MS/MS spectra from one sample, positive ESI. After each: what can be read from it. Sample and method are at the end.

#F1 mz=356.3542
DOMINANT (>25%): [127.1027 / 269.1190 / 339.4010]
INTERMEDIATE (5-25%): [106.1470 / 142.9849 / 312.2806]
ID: Best ion formula, uncertain: C22H46NO2+. Some main peaks are unassigned, so the spectrum may be mixed. Observed at 26.9 min.

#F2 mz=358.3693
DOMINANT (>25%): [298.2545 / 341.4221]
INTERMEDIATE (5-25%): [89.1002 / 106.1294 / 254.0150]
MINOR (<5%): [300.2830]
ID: Best ion formula, uncertain: C22H48NO2+. Some main peaks are unassigned, so the spectrum may be mixed. Observed at 27.1 min.

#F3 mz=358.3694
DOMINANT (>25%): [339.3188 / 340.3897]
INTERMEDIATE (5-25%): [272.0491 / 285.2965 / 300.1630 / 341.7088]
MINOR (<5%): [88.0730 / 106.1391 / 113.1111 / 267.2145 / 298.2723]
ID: Best ion formula, uncertain: C22H48NO2+. Observed at 26.8 min.

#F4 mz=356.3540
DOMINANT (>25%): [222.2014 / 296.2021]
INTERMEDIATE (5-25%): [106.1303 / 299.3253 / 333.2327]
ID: Composition C22H46NO2+; not identified further. Some main peaks are unassigned, so the spectrum may be mixed. Observed at 27.4 min.

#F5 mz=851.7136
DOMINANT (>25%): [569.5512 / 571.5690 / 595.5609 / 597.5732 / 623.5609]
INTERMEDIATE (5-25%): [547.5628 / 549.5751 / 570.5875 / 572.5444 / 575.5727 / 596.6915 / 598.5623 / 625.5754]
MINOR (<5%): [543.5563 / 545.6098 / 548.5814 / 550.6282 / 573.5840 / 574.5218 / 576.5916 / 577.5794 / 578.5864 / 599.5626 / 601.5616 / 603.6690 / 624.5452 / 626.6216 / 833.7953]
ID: Composition C53H96NaO6+; not identified further. This scan alone may not settle the call. Observed at 27.4 min.

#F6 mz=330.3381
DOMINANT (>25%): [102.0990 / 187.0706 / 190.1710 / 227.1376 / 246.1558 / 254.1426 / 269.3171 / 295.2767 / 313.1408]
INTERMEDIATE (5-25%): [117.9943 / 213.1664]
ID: Likely formula C20H40O2 ([M+NH4]+, ion C20H44NO2+). Some main peaks are unassigned, so the spectrum may be mixed. Observed at 26.8 min.

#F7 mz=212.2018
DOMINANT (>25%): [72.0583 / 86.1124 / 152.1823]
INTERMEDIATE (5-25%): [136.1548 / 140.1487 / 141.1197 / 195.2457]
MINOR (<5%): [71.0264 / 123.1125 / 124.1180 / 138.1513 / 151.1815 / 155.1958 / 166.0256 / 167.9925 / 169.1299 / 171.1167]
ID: Best ion formula, uncertain: C13H26NO+. Some main peaks are unassigned, so the spectrum may be mixed. Observed at 26.9 min.

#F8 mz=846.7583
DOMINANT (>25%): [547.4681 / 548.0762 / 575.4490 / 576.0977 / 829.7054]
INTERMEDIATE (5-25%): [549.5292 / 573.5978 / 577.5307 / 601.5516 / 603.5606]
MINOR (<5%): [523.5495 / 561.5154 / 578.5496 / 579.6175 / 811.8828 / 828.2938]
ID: Composition C53H100NO6+; not identified further. This scan alone may not settle the call. Some main peaks are unassigned, so the spectrum may be mixed. Observed at 27.3 min.

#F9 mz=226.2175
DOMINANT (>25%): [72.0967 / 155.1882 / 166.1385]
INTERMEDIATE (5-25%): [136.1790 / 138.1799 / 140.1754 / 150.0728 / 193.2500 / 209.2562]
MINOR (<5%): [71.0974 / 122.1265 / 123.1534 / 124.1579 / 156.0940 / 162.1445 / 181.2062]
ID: Best ion formula, uncertain: C14H28NO+. This scan alone may not settle the call. Some main peaks are unassigned, so the spectrum may be mixed. Observed at 27.1 min.

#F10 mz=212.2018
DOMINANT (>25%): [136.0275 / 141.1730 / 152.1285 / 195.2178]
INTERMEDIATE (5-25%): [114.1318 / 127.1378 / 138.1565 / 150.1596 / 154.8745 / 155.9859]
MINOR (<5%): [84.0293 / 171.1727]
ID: Best ion formula, uncertain: C13H26NO+. Some main peaks are unassigned, so the spectrum may be mixed. Observed at 27.3 min.

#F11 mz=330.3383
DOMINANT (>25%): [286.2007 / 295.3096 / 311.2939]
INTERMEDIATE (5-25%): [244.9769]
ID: Composition C20H44NO2+; not identified further. Some main peaks are unassigned, so the spectrum may be mixed. Observed at 27.4 min.

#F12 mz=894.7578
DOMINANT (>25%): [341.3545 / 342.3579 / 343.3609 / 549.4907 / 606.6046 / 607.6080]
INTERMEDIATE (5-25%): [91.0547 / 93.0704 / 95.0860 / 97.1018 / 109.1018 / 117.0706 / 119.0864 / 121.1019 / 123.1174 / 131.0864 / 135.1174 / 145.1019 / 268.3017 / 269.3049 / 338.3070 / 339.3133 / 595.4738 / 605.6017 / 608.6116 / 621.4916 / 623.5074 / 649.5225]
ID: Composition C57H100NO6+; not identified further. Observed at 27.0 min.

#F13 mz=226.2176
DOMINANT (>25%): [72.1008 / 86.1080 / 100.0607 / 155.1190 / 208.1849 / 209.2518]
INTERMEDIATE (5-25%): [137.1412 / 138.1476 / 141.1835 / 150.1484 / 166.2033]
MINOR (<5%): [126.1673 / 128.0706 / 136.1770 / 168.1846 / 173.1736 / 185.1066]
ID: Best ion formula, uncertain: C14H28NO+. This scan alone may not settle the call. Some main peaks are unassigned, so the spectrum may be mixed. Observed at 27.0 min.

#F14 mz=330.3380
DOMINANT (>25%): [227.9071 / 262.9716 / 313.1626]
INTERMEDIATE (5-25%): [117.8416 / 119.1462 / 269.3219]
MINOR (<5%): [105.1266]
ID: Composition C20H44NO2+; not identified further. Some main peaks are unassigned, so the spectrum may be mixed. Observed at 27.1 min.

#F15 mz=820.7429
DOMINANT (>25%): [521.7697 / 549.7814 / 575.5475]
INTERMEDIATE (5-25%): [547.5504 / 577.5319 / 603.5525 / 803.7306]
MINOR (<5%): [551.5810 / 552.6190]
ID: Best ion formula, uncertain: C51H98NO6+. This scan alone may not settle the call. Some main peaks are unassigned, so the spectrum may be mixed. Observed at 27.3 min.

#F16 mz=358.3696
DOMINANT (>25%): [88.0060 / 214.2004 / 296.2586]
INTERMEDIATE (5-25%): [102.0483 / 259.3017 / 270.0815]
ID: Best ion formula, uncertain: C22H48NO2+. Observed at 27.4 min.

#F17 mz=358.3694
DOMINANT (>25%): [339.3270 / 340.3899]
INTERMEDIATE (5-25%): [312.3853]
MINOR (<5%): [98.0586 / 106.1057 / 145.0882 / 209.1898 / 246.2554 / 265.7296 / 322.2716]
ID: Best ion formula, uncertain: C22H48NO2+. Some main peaks are unassigned, so the spectrum may be mixed. Observed at 27.2 min.

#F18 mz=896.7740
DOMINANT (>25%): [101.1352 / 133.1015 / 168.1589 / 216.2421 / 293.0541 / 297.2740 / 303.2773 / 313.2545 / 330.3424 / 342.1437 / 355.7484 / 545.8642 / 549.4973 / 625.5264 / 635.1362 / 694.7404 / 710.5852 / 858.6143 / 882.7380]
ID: Composition C57H102NO6+; not identified further. Observed at 27.2 min.

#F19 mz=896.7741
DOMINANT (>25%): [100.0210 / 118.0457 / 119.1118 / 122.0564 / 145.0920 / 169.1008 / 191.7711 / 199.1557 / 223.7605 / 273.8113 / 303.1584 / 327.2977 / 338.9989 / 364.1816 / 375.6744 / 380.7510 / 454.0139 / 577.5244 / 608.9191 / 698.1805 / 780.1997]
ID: Best ion formula, uncertain: C57H102NO6+. Observed at 27.4 min.

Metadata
Sample origin: Homo sapiens
Acquired on: LTQ Orbitrap Velos
Study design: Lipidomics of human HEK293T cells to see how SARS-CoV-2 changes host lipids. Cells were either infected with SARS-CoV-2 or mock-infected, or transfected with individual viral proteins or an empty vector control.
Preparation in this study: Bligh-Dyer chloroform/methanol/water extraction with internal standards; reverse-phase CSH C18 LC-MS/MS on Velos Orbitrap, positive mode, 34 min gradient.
Treatment: viral protein NSP11 plasmid
Strain: HEK293T
Material: cells
Time: 48 h
Dataset: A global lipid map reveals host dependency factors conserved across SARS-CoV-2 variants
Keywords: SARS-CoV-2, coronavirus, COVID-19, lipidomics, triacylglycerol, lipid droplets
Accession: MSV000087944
